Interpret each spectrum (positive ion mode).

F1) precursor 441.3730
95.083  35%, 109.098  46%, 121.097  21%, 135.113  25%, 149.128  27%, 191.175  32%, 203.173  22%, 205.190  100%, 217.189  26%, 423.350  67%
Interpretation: Ion formula C30H49O2+; adduct and structure open. Much of the strong signal is not assigned to this ion. Elutes at 975 s.

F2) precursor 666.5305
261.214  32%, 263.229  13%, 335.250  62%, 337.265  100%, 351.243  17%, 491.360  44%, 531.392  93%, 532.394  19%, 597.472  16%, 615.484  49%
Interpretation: Best ion formula, uncertain: C39H72NO7+. A better scan would help confirm this. Much of the strong signal is not assigned to this ion. Elutes at 969 s.

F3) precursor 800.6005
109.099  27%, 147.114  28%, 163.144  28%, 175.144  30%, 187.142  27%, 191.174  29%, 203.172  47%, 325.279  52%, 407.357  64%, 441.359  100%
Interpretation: Best ion formula, uncertain: C48H82NO8+. A better scan would help confirm this. Much of the strong signal is not assigned to this ion. Elutes at 991 s.

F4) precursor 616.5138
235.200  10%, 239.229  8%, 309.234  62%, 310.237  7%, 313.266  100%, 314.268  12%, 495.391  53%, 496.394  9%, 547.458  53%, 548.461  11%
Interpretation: Best ion formula, uncertain: C35H70NO7+. A better scan would help confirm this. Much of the strong signal is not assigned to this ion. Elutes at 983 s.

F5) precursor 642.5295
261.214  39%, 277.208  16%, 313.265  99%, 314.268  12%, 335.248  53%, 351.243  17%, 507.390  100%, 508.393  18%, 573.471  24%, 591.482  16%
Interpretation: Best ion formula, uncertain: C37H72NO7+. A better scan would help confirm this. Much of the strong signal is not assigned to this ion. Elutes at 1007 s.

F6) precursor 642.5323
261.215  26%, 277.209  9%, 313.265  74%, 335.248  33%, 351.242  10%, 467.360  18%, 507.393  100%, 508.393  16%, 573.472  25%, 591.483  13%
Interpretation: Best ion formula, uncertain: C37H72NO7+. A better scan would help confirm this. Much of the strong signal is not assigned to this ion. Elutes at 1008 s.

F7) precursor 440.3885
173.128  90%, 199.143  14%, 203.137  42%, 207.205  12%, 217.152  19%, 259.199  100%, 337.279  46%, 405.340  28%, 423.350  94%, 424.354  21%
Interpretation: Ion formula C30H50NO+; adduct and structure open. A better scan would help confirm this. Much of the strong signal is not assigned to this ion. Elutes at 994 s.

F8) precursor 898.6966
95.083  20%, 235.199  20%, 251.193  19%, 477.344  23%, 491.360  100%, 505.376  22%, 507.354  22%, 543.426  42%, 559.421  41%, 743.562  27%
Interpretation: Best ion formula, uncertain: C51H96NO11+. Elutes at 985 s.
Peak assignments: 477.344 C25H49O8+ | 491.360 C26H51O8+ | 505.376 C27H53O8+ | 507.354 C26H51O9+ | 543.426 C31H59O7+ | 559.421 C31H59O8+ | 743.562 C42H79O10+

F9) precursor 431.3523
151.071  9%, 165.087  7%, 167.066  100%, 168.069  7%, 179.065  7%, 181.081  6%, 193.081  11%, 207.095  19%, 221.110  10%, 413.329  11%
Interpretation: Best ion formula, uncertain: C28H47O3+. A better scan would help confirm this. Elutes at 1009 s.

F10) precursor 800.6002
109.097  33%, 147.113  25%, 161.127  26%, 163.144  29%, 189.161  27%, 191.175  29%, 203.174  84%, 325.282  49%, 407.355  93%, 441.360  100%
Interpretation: Best ion formula, uncertain: C48H82NO8+. A better scan would help confirm this. Much of the strong signal is not assigned to this ion. Elutes at 976 s.

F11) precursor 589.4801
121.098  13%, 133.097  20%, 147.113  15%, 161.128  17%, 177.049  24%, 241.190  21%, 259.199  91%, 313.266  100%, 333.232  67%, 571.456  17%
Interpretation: Best ion formula, uncertain: C37H65O5+. A better scan would help confirm this. Much of the strong signal is not assigned to this ion. Elutes at 991 s.

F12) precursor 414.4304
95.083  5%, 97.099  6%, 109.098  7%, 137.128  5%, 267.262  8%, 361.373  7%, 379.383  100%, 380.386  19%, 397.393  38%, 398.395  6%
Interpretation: Likely formula C26H52O2 ([M+NH4]+, ion C26H56NO2+). Elutes at 995 s.

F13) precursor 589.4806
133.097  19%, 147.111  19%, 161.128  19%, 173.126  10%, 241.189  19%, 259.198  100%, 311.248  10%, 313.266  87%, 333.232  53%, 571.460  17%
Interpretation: Ion formula C37H65O5+; adduct and structure open. A better scan would help confirm this. Much of the strong signal is not assigned to this ion. Elutes at 981 s.

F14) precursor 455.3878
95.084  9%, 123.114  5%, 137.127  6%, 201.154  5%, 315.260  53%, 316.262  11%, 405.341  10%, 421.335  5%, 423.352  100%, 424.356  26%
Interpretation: Best ion formula, uncertain: C31H51O2+. A better scan would help confirm this. Much of the strong signal is not assigned to this ion. Elutes at 978 s.

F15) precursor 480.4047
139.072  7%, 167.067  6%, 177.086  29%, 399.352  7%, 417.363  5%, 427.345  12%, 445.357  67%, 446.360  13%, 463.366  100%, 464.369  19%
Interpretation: Best ion formula, uncertain: C29H54NO4+. A better scan would help confirm this. Elutes at 972 s.

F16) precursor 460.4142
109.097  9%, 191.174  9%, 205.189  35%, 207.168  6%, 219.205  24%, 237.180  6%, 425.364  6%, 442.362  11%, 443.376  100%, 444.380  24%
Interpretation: Likely formula C30H50O2 ([M+NH4]+, ion C30H54NO2+). Elutes at 1002 s.

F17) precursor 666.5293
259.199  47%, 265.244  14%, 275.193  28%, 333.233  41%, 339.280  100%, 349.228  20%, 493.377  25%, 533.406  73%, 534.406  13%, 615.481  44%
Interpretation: Best ion formula, uncertain: C39H72NO7+. A better scan would help confirm this. Elutes at 985 s.

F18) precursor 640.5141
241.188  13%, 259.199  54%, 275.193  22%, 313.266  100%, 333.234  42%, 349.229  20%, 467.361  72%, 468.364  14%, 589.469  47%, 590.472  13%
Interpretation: Best ion formula, uncertain: C37H70NO7+. This ion alone may not settle the call. Much of the strong signal is not assigned to this ion. Elutes at 974 s.

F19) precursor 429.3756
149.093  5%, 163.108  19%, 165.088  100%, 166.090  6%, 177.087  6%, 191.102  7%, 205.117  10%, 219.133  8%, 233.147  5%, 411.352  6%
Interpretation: Ion formula C29H49O2+; adduct and structure open. A better scan would help confirm this. Elutes at 988 s.

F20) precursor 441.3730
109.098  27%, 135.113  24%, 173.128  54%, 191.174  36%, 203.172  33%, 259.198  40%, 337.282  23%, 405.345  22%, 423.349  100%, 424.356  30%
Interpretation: Best ion formula, uncertain: C30H49O2+. Much of the strong signal is not assigned to this ion. Elutes at 998 s.

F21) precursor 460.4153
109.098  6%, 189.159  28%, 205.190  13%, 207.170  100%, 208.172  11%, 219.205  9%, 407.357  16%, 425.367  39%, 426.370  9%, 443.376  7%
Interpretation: Likely formula C30H50O2 ([M+NH4]+, ion C30H54NO2+). Much of the strong signal is not assigned to this ion. Elutes at 985 s.

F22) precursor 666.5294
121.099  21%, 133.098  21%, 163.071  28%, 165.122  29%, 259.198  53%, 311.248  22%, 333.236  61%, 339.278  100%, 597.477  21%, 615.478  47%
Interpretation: Best ion formula, uncertain: C39H72NO7+. A better scan would help confirm this. Much of the strong signal is not assigned to this ion. Elutes at 993 s.

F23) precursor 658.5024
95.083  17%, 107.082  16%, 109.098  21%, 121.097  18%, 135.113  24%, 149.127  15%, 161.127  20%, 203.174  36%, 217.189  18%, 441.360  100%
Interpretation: Ion formula C40H68NO6+; adduct and structure open. A better scan would help confirm this. Much of the strong signal is not assigned to this ion. Elutes at 1004 s.

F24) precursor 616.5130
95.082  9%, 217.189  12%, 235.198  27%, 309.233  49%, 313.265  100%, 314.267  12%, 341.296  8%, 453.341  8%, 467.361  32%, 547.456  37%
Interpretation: Best ion formula, uncertain: C35H70NO7+. A better scan would help confirm this. Much of the strong signal is not assigned to this ion. Elutes at 998 s.

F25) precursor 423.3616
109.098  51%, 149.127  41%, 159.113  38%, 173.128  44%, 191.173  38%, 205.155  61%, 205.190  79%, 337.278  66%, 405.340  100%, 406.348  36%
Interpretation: Best ion formula, uncertain: C30H47O+. A better scan would help confirm this. Much of the strong signal is not assigned to this ion. Elutes at 996 s.

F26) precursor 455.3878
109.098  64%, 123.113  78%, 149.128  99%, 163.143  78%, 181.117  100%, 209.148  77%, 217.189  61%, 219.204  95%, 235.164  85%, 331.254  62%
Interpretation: Best ion formula, uncertain: C31H51O2+. A better scan would help confirm this. Much of the strong signal is not assigned to this ion. Elutes at 983 s.

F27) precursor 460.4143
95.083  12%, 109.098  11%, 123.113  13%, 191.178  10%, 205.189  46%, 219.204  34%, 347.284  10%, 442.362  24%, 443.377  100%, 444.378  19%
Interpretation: Likely formula C30H50O2 ([M+NH4]+, ion C30H54NO2+). Much of the strong signal is not assigned to this ion. Elutes at 1005 s.

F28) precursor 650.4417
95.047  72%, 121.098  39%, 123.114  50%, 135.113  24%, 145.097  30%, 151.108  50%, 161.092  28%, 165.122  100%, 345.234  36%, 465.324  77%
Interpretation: Best ion formula, uncertain: C33H64NO11+. This spectrum alone may not be enough to confirm it. Much of the strong signal is not assigned to this ion. Elutes at 992 s.

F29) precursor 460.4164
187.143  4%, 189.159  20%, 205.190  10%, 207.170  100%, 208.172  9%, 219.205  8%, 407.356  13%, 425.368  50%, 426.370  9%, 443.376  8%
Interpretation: Likely formula C30H50O2 ([M+NH4]+, ion C30H54NO2+). Much of the strong signal is not assigned to this ion. Elutes at 986 s.

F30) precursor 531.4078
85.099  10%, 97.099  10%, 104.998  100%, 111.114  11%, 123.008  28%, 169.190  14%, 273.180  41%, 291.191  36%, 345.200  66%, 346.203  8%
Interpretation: Tentatively CCCCCCCCCCCCOC(=O)CCSCCC(=O)OCCCCCCC(O)CCCCC or a related isomer (C30H58O5S, [M+H]+). Elutes at 1004 s.

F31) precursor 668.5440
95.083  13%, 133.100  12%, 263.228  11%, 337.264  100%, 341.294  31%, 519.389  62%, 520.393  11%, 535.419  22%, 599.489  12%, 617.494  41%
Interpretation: Best ion formula, uncertain: C39H74NO7+. A better scan would help confirm this. Elutes at 1000 s.
Peak assignments: 599.489 C35H67O7+

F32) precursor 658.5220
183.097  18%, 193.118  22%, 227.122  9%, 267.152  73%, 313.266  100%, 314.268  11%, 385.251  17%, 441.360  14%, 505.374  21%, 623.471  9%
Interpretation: Ion formula C37H72NO8+; adduct and structure open. A better scan would help confirm this. Much of the strong signal is not assigned to this ion. Elutes at 973 s.

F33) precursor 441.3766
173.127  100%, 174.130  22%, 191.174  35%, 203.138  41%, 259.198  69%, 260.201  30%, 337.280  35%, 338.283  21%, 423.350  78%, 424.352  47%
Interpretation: Best ion formula, uncertain: C30H49O2+. Much of the strong signal is not assigned to this ion. Elutes at 993 s.

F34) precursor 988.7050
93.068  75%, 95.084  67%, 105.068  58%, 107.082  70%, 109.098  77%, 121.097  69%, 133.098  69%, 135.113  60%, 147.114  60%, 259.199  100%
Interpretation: Best ion formula, uncertain: C57H96NO12+. The selected precursor is its M+2 isotope peak. Elutes at 981 s.

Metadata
Organism or sample type: Euphorbia cyparissias
MS platform: Maxis II q-TOF
Preparation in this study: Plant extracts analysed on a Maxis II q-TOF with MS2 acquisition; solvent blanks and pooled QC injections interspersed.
Title: Various plant parts
